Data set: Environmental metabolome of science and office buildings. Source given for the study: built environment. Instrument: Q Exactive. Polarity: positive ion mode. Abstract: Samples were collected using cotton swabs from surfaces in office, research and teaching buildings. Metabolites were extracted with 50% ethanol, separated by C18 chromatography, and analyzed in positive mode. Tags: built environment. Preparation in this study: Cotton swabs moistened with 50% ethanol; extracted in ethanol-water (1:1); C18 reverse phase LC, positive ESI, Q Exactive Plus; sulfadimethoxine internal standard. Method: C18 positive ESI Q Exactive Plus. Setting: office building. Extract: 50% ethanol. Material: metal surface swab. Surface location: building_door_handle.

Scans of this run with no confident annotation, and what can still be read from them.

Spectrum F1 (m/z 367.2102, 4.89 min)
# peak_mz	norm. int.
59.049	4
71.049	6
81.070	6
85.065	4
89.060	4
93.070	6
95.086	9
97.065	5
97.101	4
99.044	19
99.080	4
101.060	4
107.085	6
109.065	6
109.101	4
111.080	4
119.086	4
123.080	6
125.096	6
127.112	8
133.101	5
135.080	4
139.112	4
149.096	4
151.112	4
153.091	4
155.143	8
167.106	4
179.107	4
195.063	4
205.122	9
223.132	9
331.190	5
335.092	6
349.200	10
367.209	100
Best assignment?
Best ion formula, uncertain: C20H31O6+. This scan alone may not settle the call. Confidence 0.87.
Fragment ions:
  m/z 59.049 C3H7O+
  m/z 71.049 C4H7O+
  m/z 81.070 C6H9+
  m/z 85.065 C5H9O+
  m/z 89.060 C4H9O2+
  m/z 93.070 C7H9+
  m/z 95.086 C7H11+
  m/z 97.065 C6H9O+
  m/z 97.101 C7H13+
  m/z 99.044 C5H7O2+
  m/z 99.080 C6H11O+
  m/z 101.060 C5H9O2+
  m/z 107.085 C8H11+
  m/z 109.065 C7H9O+
  m/z 109.101 C8H13+
  m/z 111.080 C7H11O+
  m/z 119.086 C9H11+
  m/z 123.080 C8H11O+
  m/z 125.096 C8H13O+
  m/z 127.112 C8H15O+
  m/z 133.101 C10H13+
  m/z 135.080 C9H11O+
  m/z 139.112 C9H15O+
  m/z 149.096 C10H13O+
  m/z 151.112 C10H15O+
  m/z 153.091 C9H13O2+
  m/z 155.143 C10H19O+
  m/z 167.106 C10H15O2+
  m/z 179.107 C11H15O2+
  m/z 205.122 C13H17O2+
  m/z 223.132 C13H19O3+
  m/z 331.190 C20H27O4+ loss of 2 H2O
  m/z 349.200 C20H29O5+ loss of H2O
  m/z 367.209 precursor

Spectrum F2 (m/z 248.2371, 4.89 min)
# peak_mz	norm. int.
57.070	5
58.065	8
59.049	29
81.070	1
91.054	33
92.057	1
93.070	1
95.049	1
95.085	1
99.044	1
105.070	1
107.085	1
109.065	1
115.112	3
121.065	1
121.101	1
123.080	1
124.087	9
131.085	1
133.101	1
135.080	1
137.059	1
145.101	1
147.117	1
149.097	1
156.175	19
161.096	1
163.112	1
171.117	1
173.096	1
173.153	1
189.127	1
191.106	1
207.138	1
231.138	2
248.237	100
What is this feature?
[M]+ of C17H30N, probably Benzyl-dimethyl-octylammonium, CCCCCCCC[N+](C)(C)Cc1ccccc1. Class: Benzene and substituted derivatives. Confidence 0.77.
Candidates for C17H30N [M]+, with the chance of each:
  Benzyl-dimethyl-octylammonium, CCCCCCCC[N+](C)(C)Cc1ccccc1, p=0.77
  not listed, p=0.23
Fragment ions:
  m/z 57.070 C4H9+ (*CCCC)
  m/z 58.065 C3H8N+ dimethyliminium
  m/z 81.070 C6H9+
  m/z 91.054 C7H7+ benzyl/tropylium
  m/z 93.070 C7H9+
  m/z 95.085 C7H11+
  m/z 107.085 C8H11+
  m/z 156.175 C10H22N+ loss of C7H8
  m/z 248.237 precursor

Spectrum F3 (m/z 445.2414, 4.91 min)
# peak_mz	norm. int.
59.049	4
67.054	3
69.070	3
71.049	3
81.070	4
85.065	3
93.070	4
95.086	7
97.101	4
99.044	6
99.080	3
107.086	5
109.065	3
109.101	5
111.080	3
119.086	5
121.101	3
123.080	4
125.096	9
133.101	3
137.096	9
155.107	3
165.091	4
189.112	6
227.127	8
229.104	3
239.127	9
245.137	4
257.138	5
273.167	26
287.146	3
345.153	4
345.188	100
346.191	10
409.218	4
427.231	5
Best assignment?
Best ion formula, uncertain: C22H37O9+. This scan alone may not settle the call.

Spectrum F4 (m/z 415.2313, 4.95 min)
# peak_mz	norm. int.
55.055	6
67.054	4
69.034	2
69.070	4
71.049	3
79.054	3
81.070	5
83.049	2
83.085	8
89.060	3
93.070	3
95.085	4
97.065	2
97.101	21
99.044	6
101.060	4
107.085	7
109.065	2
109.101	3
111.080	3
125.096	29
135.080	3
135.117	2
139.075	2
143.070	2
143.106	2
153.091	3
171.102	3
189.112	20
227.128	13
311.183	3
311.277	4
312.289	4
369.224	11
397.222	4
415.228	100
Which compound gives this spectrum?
Tentative formulas, best first: C21H35O8+ 0.67. Assuming C21H35O8+: fragments: 397.222 C21H33O7+, 227.128 C12H19O4+, 189.112 C9H17O4+, 171.102 C9H15O3+, 153.091 C9H13O2+, 143.106 C8H15O2+, 143.070 C7H11O3+, 139.075 C8H11O2+, 135.117 C10H15+, 135.080 C9H11O+, 125.096 C8H13O+, 111.080 C7H11O+, 109.101 C8H13+, 109.065 C7H9O+, 107.085 C8H11+, 101.060 C5H9O2+, 99.044 C5H7O2+, 97.101 C7H13+, 97.065 C6H9O+, 95.085 C7H11+, 93.070 C7H9+, 89.060 C4H9O2+, 83.085 C6H11+, 83.049 C5H7O+, 81.070 C6H9+, 79.054 C6H7+, 71.049 C4H7O+, 69.070 C5H9+, 69.034 C4H5O+, 67.054 C5H7+, 55.055 C4H7+. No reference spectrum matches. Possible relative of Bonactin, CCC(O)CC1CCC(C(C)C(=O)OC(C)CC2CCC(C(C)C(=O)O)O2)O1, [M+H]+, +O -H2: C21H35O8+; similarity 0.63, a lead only.

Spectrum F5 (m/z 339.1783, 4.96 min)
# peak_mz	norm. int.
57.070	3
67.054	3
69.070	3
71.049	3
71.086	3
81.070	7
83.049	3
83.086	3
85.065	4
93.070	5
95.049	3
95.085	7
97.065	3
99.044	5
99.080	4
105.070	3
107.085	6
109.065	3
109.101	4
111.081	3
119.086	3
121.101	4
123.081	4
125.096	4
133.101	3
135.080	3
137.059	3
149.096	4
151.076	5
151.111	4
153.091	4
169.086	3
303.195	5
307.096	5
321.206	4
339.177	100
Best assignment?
Best ion formula, uncertain: C16H28NaO6+. This ion alone may not settle the call. Confidence 0.80.
Fragment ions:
  m/z 57.070 C4H9+
  m/z 67.054 C5H7+
  m/z 69.070 C5H9+
  m/z 71.049 C4H7O+
  m/z 71.086 C5H11+
  m/z 81.070 C6H9+
  m/z 83.049 C5H7O+
  m/z 83.086 C6H11+
  m/z 85.065 C5H9O+
  m/z 93.070 C7H9+
  m/z 95.049 C6H7O+
  m/z 95.085 C7H11+
  m/z 97.065 C6H9O+
  m/z 99.044 C5H7O2+
  m/z 99.080 C6H11O+
  m/z 105.070 C8H9+
  m/z 107.085 C8H11+
  m/z 109.065 C7H9O+
  m/z 109.101 C8H13+
  m/z 111.081 C7H11O+
  m/z 119.086 C9H11+
  m/z 121.101 C9H13+
  m/z 123.081 C8H11O+
  m/z 125.096 C8H13O+
  m/z 133.101 C10H13+
  m/z 135.080 C9H11O+
  m/z 137.059 C8H9O2+
  m/z 149.096 C10H13O+
  m/z 151.076 C9H11O2+
  m/z 151.111 C10H15O+
  m/z 153.091 C9H13O2+
  m/z 169.086 C9H13O3+
  m/z 339.177 precursor

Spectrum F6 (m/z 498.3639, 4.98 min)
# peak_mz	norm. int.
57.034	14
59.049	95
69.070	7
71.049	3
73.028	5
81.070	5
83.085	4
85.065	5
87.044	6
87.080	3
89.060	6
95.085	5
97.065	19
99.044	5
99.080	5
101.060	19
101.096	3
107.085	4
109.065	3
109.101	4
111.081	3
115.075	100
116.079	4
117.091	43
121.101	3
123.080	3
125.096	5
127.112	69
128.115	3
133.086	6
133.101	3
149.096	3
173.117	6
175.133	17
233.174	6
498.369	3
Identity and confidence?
C24H52NO9+; most likely C24H48O9 as [M+NH4]+. No structure assigned. Confidence 0.82.
Fragment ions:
  m/z 57.034 C3H5O+
  m/z 59.049 C3H7O+
  m/z 69.070 C5H9+
  m/z 73.028 C3H5O2+
  m/z 81.070 C6H9+
  m/z 85.065 C5H9O+
  m/z 87.044 C4H7O2+
  m/z 89.060 C4H9O2+
  m/z 95.085 C7H11+
  m/z 97.065 C6H9O+
  m/z 99.044 C5H7O2+
  m/z 99.080 C6H11O+
  m/z 101.060 C5H9O2+
  m/z 109.101 C8H13+
  m/z 115.075 C6H11O2+
  m/z 117.091 C6H13O2+
  m/z 125.096 C8H13O+
  m/z 127.112 C8H15O+
  m/z 133.086 C6H13O3+
  m/z 173.117 C9H17O3+
  m/z 175.133 C9H19O3+
  m/z 233.174 C12H25O4+
  m/z 498.369 precursor

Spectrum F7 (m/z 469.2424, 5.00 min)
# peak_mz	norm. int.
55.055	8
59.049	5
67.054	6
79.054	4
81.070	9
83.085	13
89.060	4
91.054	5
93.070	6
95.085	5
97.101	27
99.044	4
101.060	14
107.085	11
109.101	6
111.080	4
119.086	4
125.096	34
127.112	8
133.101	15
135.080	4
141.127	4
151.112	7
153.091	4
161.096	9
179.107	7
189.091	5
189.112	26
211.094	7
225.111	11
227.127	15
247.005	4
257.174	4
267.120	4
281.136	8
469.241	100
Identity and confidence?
Best ion formula, uncertain: C24H37O9+. Confidence 0.57.
Fragment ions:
  m/z 55.055 C4H7+
  m/z 59.049 C3H7O+
  m/z 67.054 C5H7+
  m/z 79.054 C6H7+
  m/z 81.070 C6H9+
  m/z 83.085 C6H11+
  m/z 89.060 C4H9O2+
  m/z 91.054 C7H7+
  m/z 93.070 C7H9+
  m/z 95.085 C7H11+
  m/z 97.101 C7H13+
  m/z 99.044 C5H7O2+
  m/z 101.060 C5H9O2+
  m/z 107.085 C8H11+
  m/z 109.101 C8H13+
  m/z 111.080 C7H11O+
  m/z 119.086 C9H11+
  m/z 125.096 C8H13O+
  m/z 127.112 C8H15O+
  m/z 133.101 C10H13+
  m/z 135.080 C9H11O+
  m/z 141.127 C9H17O+
  m/z 151.112 C10H15O+
  m/z 153.091 C9H13O2+
  m/z 161.096 C11H13O+
  m/z 179.107 C11H15O2+
  m/z 189.091 C12H13O2+
  m/z 189.112 C9H17O4+
  m/z 225.111 C12H17O4+
  m/z 227.127 C12H19O4+
  m/z 257.174 C14H25O4+
  m/z 469.241 precursor

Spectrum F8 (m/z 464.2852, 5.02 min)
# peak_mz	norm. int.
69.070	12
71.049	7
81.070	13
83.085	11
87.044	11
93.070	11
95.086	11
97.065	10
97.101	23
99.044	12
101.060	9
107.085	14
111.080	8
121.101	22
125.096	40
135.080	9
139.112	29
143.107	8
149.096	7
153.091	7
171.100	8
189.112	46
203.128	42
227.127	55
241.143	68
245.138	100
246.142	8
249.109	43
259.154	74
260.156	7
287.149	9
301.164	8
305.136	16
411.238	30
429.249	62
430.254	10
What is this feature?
Best ion formula, uncertain: C22H42NO9+.
Fragment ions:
  m/z 69.070 C5H9+
  m/z 71.049 C4H7O+
  m/z 81.070 C6H9+
  m/z 83.085 C6H11+
  m/z 87.044 C4H7O2+
  m/z 93.070 C7H9+
  m/z 95.086 C7H11+
  m/z 97.065 C6H9O+
  m/z 97.101 C7H13+
  m/z 99.044 C5H7O2+
  m/z 101.060 C5H9O2+
  m/z 107.085 C8H11+
  m/z 111.080 C7H11O+
  m/z 121.101 C9H13+
  m/z 125.096 C8H13O+
  m/z 135.080 C9H11O+
  m/z 139.112 C9H15O+
  m/z 143.107 C8H15O2+
  m/z 149.096 C10H13O+
  m/z 153.091 C9H13O2+
  m/z 189.112 C9H17O4+
  m/z 203.128 C10H19O4+
  m/z 227.127 C12H19O4+
  m/z 241.143 C13H21O4+
  m/z 245.138 C12H21O5+
  m/z 259.154 C13H23O5+
  m/z 287.149 C14H23O6+
  m/z 301.164 C15H25O6+
  m/z 411.238 C22H35O7+ loss of 2 H2O + NH3
  m/z 429.249 C22H37O8+ loss of H2O + NH3

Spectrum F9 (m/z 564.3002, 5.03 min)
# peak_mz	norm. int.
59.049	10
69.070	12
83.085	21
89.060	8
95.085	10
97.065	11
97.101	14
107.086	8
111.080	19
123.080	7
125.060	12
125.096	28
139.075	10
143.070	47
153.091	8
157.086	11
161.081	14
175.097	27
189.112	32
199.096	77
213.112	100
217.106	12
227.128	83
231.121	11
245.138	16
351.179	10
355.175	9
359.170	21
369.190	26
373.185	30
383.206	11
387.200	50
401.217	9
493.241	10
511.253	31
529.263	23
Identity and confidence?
C26H46NO12+; most likely C26H42O12 as [M+NH4]+. No structure assigned. Confidence 0.78.
Fragment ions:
  m/z 59.049 C3H7O+
  m/z 69.070 C5H9+
  m/z 83.085 C6H11+
  m/z 89.060 C4H9O2+
  m/z 95.085 C7H11+
  m/z 97.065 C6H9O+
  m/z 97.101 C7H13+
  m/z 107.086 C8H11+
  m/z 111.080 C7H11O+
  m/z 123.080 C8H11O+
  m/z 125.060 C7H9O2+
  m/z 125.096 C8H13O+
  m/z 139.075 C8H11O2+
  m/z 143.070 C7H11O3+
  m/z 153.091 C9H13O2+
  m/z 157.086 C8H13O3+
  m/z 161.081 C7H13O4+
  m/z 175.097 C8H15O4+
  m/z 189.112 C9H17O4+
  m/z 199.096 C10H15O4+
  m/z 213.112 C11H17O4+
  m/z 217.106 C10H17O5+
  m/z 227.128 C12H19O4+
  m/z 245.138 C12H21O5+
  m/z 355.175 C18H27O7+
  m/z 359.170 C17H27O8+
  m/z 369.190 C19H29O7+
  m/z 373.185 C18H29O8+
  m/z 383.206 C20H31O7+
  m/z 401.217 C20H33O8+
  m/z 511.253 C26H39O10+ loss of 2 H2O + NH3
  m/z 529.263 C26H41O11+ loss of H2O + NH3

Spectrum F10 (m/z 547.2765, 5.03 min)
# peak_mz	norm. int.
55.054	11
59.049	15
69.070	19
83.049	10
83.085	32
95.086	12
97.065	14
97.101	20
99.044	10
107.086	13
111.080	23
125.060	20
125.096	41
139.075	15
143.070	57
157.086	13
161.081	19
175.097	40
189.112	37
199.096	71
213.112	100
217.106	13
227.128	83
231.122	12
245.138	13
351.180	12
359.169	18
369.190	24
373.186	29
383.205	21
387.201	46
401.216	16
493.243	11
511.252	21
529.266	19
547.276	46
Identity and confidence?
Best ion formula, uncertain: C26H43O12+. This ion alone may not settle the call. Confidence 0.67.
Fragment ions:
  m/z 55.054 C4H7+
  m/z 59.049 C3H7O+
  m/z 69.070 C5H9+
  m/z 83.049 C5H7O+
  m/z 83.085 C6H11+
  m/z 95.086 C7H11+
  m/z 97.065 C6H9O+
  m/z 97.101 C7H13+
  m/z 99.044 C5H7O2+
  m/z 107.086 C8H11+
  m/z 111.080 C7H11O+
  m/z 125.060 C7H9O2+
  m/z 125.096 C8H13O+
  m/z 139.075 C8H11O2+
  m/z 143.070 C7H11O3+
  m/z 157.086 C8H13O3+
  m/z 161.081 C7H13O4+
  m/z 175.097 C8H15O4+
  m/z 189.112 C9H17O4+
  m/z 199.096 C10H15O4+
  m/z 213.112 C11H17O4+
  m/z 217.106 C10H17O5+
  m/z 227.128 C12H19O4+
  m/z 245.138 C12H21O5+
  m/z 351.180 C19H27O6+
  m/z 359.169 C17H27O8+
  m/z 369.190 C19H29O7+
  m/z 373.186 C18H29O8+
  m/z 383.205 C20H31O7+
  m/z 387.201 C19H31O8+
  m/z 401.216 C20H33O8+
  m/z 493.243 C26H37O9+ loss of 3 H2O
  m/z 511.252 C26H39O10+ loss of 2 H2O
  m/z 547.276 precursor

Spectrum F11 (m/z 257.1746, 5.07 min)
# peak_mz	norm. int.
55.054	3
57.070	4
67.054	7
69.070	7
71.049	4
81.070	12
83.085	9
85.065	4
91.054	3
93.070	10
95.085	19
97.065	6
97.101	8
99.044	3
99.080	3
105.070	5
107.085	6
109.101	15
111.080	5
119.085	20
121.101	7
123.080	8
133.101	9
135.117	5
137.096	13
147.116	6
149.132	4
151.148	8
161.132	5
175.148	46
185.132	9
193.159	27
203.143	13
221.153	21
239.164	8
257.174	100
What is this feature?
Tentatively the lipid FA 14:2;O2 (C14H24O4, [M+H]+). Confidence 0.65.
Fragment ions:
  m/z 55.054 C4H7+
  m/z 57.070 C4H9+
  m/z 67.054 C5H7+
  m/z 69.070 C5H9+
  m/z 71.049 C4H7O+
  m/z 81.070 C6H9+
  m/z 83.085 C6H11+
  m/z 85.065 C5H9O+
  m/z 91.054 C7H7+
  m/z 93.070 C7H9+
  m/z 95.085 C7H11+
  m/z 97.065 C6H9O+
  m/z 97.101 C7H13+
  m/z 99.044 C5H7O2+
  m/z 99.080 C6H11O+
  m/z 105.070 C8H9+
  m/z 107.085 C8H11+
  m/z 109.101 C8H13+
  m/z 111.080 C7H11O+
  m/z 119.085 C9H11+
  m/z 121.101 C9H13+
  m/z 123.080 C8H11O+
  m/z 133.101 C10H13+
  m/z 135.117 C10H15+
  m/z 137.096 C9H13O+
  m/z 147.116 C11H15+
  m/z 149.132 C11H17+
  m/z 151.148 C11H19+
  m/z 161.132 C12H17+ loss of C2H8O4
  m/z 175.148 C13H19+ loss of CH6O4
  m/z 185.132 C14H17+ loss of H8O4
  m/z 193.159 C13H21O+ loss of CH2O2 + H2O
  m/z 203.143 C14H19O+ loss of 3 H2O
  m/z 221.153 C14H21O2+ loss of 2 H2O
  m/z 239.164 C14H23O3+ loss of H2O
  m/z 257.174 precursor

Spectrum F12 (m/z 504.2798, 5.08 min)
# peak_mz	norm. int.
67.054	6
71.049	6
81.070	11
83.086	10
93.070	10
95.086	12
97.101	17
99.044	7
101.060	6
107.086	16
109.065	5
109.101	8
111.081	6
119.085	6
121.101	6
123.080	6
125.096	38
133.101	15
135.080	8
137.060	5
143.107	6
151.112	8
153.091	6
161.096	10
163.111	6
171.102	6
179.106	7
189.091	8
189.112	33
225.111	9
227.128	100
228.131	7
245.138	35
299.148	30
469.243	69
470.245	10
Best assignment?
Best ion formula, uncertain: C24H42NO10+.
Fragment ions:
  m/z 67.054 C5H7+
  m/z 71.049 C4H7O+
  m/z 81.070 C6H9+
  m/z 83.086 C6H11+
  m/z 93.070 C7H9+
  m/z 95.086 C7H11+
  m/z 97.101 C7H13+
  m/z 99.044 C5H7O2+
  m/z 101.060 C5H9O2+
  m/z 107.086 C8H11+
  m/z 109.065 C7H9O+
  m/z 109.101 C8H13+
  m/z 111.081 C7H11O+
  m/z 119.085 C9H11+
  m/z 121.101 C9H13+
  m/z 123.080 C8H11O+
  m/z 125.096 C8H13O+
  m/z 133.101 C10H13+
  m/z 135.080 C9H11O+
  m/z 137.060 C8H9O2+
  m/z 143.107 C8H15O2+
  m/z 151.112 C10H15O+
  m/z 153.091 C9H13O2+
  m/z 161.096 C11H13O+
  m/z 163.111 C11H15O+
  m/z 171.102 C9H15O3+
  m/z 179.106 C11H15O2+
  m/z 189.091 C12H13O2+
  m/z 189.112 C9H17O4+
  m/z 225.111 C12H17O4+
  m/z 227.128 C12H19O4+
  m/z 245.138 C12H21O5+
  m/z 299.148 C15H23O6+
  m/z 469.243 C24H37O9+ loss of H2O + NH3

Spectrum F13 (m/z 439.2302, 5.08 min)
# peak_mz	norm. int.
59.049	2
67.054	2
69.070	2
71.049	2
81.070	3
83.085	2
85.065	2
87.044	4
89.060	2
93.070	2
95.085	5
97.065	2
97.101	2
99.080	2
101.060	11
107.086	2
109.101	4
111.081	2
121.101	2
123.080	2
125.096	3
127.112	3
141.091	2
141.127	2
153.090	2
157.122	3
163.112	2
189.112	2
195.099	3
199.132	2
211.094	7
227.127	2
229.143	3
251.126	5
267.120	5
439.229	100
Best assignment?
C21H36NaO8+; most likely C21H36O8 as [M+Na]+. No structure assigned. This scan alone may not settle the call. Confidence 0.92.
Fragment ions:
  m/z 59.049 C3H7O+
  m/z 67.054 C5H7+
  m/z 69.070 C5H9+
  m/z 71.049 C4H7O+
  m/z 81.070 C6H9+
  m/z 83.085 C6H11+
  m/z 85.065 C5H9O+
  m/z 87.044 C4H7O2+
  m/z 89.060 C4H9O2+
  m/z 93.070 C7H9+
  m/z 95.085 C7H11+
  m/z 97.065 C6H9O+
  m/z 97.101 C7H13+
  m/z 99.080 C6H11O+
  m/z 101.060 C5H9O2+
  m/z 107.086 C8H11+
  m/z 109.101 C8H13+
  m/z 111.081 C7H11O+
  m/z 121.101 C9H13+
  m/z 123.080 C8H11O+
  m/z 125.096 C8H13O+
  m/z 127.112 C8H15O+
  m/z 141.091 C8H13O2+
  m/z 141.127 C9H17O+
  m/z 153.090 C9H13O2+
  m/z 157.122 C9H17O2+
  m/z 163.112 C11H15O+
  m/z 189.112 C9H17O4+
  m/z 195.099 C9H16NaO3+
  m/z 199.132 C11H19O3+
  m/z 211.094 C9H16NaO4+
  m/z 227.127 C12H19O4+
  m/z 229.143 C12H21O4+
  m/z 251.126 C12H20NaO4+
  m/z 267.120 C12H20NaO5+
  m/z 439.229 precursor

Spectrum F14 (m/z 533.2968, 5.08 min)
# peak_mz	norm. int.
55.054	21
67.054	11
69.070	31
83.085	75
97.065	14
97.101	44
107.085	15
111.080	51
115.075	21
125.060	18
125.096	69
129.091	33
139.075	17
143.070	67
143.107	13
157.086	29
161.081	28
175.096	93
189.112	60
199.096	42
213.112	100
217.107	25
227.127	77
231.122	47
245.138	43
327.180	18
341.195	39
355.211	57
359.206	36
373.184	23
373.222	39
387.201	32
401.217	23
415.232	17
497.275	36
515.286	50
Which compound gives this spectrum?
Mass differences fit H2O to 515.286, 2 H2O to 497.275. Tentative formulas, best first: C26H45O11+ 0.59; C27H41N4O7+ 0.37. Assuming C26H45O11+: assigned ions: 515.286 C26H43O10+, 497.275 C26H41O9+, 415.232 C21H35O8+, 401.217 C20H33O8+, 387.201 C19H31O8+, 373.222 C19H33O7+, 359.206 C18H31O7+, 355.211 C19H31O6+, 341.195 C18H29O6+, 327.180 C17H27O6+, 245.138 C12H21O5+, 231.122 C11H19O5+, 227.127 C12H19O4+, 217.107 C10H17O5+, 213.112 C11H17O4+, 199.096 C10H15O4+, 189.112 C9H17O4+, 175.096 C8H15O4+, 161.081 C7H13O4+, 157.086 C8H13O3+, 143.107 C8H15O2+, 143.070 C7H11O3+, 139.075 C8H11O2+, 129.091 C7H13O2+, 125.096 C8H13O+, 125.060 C7H9O2+, 115.075 C6H11O2+, 111.080 C7H11O+, 107.085 C8H11+, 97.101 C7H13+, 97.065 C6H9O+, 83.085 C6H11+, 69.070 C5H9+, 67.054 C5H7+, 55.054 C4H7+. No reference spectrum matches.

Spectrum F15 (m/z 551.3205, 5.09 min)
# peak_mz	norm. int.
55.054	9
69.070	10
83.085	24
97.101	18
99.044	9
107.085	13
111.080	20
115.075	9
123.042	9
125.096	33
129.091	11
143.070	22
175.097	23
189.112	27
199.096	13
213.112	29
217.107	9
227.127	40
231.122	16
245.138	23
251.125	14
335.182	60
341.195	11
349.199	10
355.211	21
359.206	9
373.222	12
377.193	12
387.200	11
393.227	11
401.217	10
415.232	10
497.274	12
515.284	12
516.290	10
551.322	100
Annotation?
Fragments with one fitting formula: 143.070 C7H11O3+, 129.091 C7H13O2+, 125.096 C8H13O+, 115.075 C6H11O2+, 111.080 C7H11O+, 107.085 C8H11+, 99.044 C5H7O2+, 97.101 C7H13+, 83.085 C6H11+, 69.070 C5H9+, 55.054 C4H7+. Formula: undetermined. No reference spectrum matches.

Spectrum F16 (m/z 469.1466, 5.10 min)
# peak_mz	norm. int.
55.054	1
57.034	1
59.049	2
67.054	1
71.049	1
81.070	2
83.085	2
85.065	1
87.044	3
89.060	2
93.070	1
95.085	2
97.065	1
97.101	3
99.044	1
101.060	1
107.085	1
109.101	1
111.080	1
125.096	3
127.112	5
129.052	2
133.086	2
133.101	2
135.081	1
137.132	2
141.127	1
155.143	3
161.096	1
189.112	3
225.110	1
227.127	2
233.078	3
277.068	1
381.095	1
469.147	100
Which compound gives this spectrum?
C23H26NaO9+; most likely C23H26O9 as [M+Na]+. No structure assigned. This scan alone may not settle the call. Confidence 0.76.
Fragment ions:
  m/z 55.054 C4H7+
  m/z 57.034 C3H5O+
  m/z 59.049 C3H7O+
  m/z 67.054 C5H7+
  m/z 71.049 C4H7O+
  m/z 81.070 C6H9+
  m/z 83.085 C6H11+
  m/z 85.065 C5H9O+
  m/z 87.044 C4H7O2+
  m/z 89.060 C4H9O2+
  m/z 93.070 C7H9+
  m/z 95.085 C7H11+
  m/z 97.065 C6H9O+
  m/z 97.101 C7H13+
  m/z 99.044 C5H7O2+
  m/z 101.060 C5H9O2+
  m/z 107.085 C8H11+
  m/z 109.101 C8H13+
  m/z 111.080 C7H11O+
  m/z 125.096 C8H13O+
  m/z 127.112 C8H15O+
  m/z 129.052 C4H10NaO3+
  m/z 133.086 C6H13O3+
  m/z 133.101 C10H13+
  m/z 135.081 C9H11O+
  m/z 137.132 C10H17+
  m/z 141.127 C9H17O+
  m/z 155.143 C10H19O+
  m/z 161.096 C11H13O+
  m/z 189.112 C9H17O4+
  m/z 225.110 C10H18NaO4+
  m/z 227.127 C12H19O4+
  m/z 233.078 C11H14NaO4+
  m/z 277.068 C12H14NaO6+
  m/z 381.095 C19H18NaO7+ loss of C4H8O2
  m/z 469.147 precursor
